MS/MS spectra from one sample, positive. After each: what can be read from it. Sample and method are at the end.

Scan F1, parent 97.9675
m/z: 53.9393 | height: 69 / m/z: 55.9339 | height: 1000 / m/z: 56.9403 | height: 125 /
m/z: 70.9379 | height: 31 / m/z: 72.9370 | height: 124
Reads as inorganic or metal-containing ion. RT = 0.5 min

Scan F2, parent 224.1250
m/z: 50.0131 | height: 123 / m/z: 51.0219 | height: 1000 | label: C4H3+ / m/z: 52.0273 | height: 125 /
m/z: 60.9843 | height: 163 / m/z: 65.0375 | height: 267 | label: C5H5+ / m/z: 66.0429 | height: 251 /
m/z: 68.9403 | height: 134 / m/z: 77.0383 | height: 703 | label: C6H5+ / m/z: 78.0438 | height: 145 /
m/z: 91.0540 | height: 743 | label: C7H7+
Ion formula C12H18NO3+; adduct and structure open. A better scan would help confirm this. RT = 0.5 min

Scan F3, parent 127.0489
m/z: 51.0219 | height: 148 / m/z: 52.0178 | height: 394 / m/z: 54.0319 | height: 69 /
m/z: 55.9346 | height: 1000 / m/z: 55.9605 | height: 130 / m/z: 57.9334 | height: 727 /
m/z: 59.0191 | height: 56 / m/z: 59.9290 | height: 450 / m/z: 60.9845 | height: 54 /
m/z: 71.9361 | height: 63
Ion formula C5H7N2O2+; adduct and structure open. A better scan would help confirm this. Much of the strong signal is not assigned to this ion. RT = 0.5 min

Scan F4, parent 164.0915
m/z: 50.0121 | height: 225 / m/z: 52.0173 | height: 389 | label: C3H2N+ / m/z: 53.0248 | height: 198 /
m/z: 54.0195 | height: 409 / m/z: 65.0138 | height: 877 | label: C3HN2+ loss of C4H9N3 / m/z: 66.0212 | height: 1000 /
m/z: 67.0290 | height: 267 | label: C3H3N2+ loss of C4H7N3 / m/z: 68.0462 | height: 141 / m/z: 77.0129 | height: 269 | label: C4HN2+ loss of C3H9N3 /
m/z: 120.0406 | height: 199
[M+H]+ of C7H9N5, probably 6-dimethylaminopurine, CN(C)c1ncnc2nc[nH]c12. RT = 0.6 min.
Structure candidates for C7H9N5 [M+H]+, most likely first: 6-dimethylaminopurine, CN(C)c1ncnc2nc[nH]c12, p=85%; other, p=15%

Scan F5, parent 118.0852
m/z: 51.0203 | height: 110 / m/z: 51.9404 | height: 87 / m/z: 58.0647 | height: 1000 | label: C3H8N+ loss of C2H4O2 /
m/z: 64.9265 | height: 88 / m/z: 65.0402 | height: 67 / m/z: 67.0303 | height: 239 /
m/z: 72.9359 | height: 353 / m/z: 73.9993 | height: 85
Ion formula C5H12NO2+; adduct and structure open. A better scan would help confirm this. RT = 0.7 min

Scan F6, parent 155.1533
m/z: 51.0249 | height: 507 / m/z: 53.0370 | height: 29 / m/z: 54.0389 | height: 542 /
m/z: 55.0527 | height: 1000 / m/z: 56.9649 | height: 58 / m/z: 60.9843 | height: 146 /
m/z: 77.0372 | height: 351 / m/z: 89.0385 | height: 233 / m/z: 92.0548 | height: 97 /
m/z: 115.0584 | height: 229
Ion C9H19N2+, likely [M+H]+ of C9H18N2; structure open. Much of the strong signal is not assigned to this ion. RT = 1.0 min

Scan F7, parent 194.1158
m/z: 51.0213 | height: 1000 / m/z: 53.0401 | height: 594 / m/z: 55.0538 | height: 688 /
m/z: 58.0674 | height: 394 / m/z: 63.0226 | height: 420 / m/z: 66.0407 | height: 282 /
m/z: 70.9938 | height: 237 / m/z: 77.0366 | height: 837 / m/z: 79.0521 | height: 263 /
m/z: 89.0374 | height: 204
Ion formula C11H16NO2+; adduct and structure open. Much of the strong signal is not assigned to this ion. RT = 1.0 min

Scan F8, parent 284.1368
m/z: 115.0531 | height: 375 | label: C9H7+ / m/z: 127.0554 | height: 318 | label: C10H7+ / m/z: 140.0495 | height: 384 | label: C10H6N+ /
m/z: 154.0640 | height: 958 | label: C11H8N+ / m/z: 155.0672 | height: 391 / m/z: 181.0774 | height: 708 /
m/z: 182.0813 | height: 1000 / m/z: 205.0739 | height: 767 | label: C14H9N2+ loss of C2H9NO2 / m/z: 206.0796 | height: 364 /
m/z: 218.0815 | height: 231
Ion C16H18N3O2+, likely [M+H]+ of C16H17N3O2; structure open. Class: Harmala alkaloids. RT = 1.1 min

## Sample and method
Organism or sample type: Antarctic bacteria
MS platform: Agilent QTOF
Preparation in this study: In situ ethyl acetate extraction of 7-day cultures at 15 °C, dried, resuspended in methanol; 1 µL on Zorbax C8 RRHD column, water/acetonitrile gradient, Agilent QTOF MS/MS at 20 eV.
Run details: medium: ES
Title: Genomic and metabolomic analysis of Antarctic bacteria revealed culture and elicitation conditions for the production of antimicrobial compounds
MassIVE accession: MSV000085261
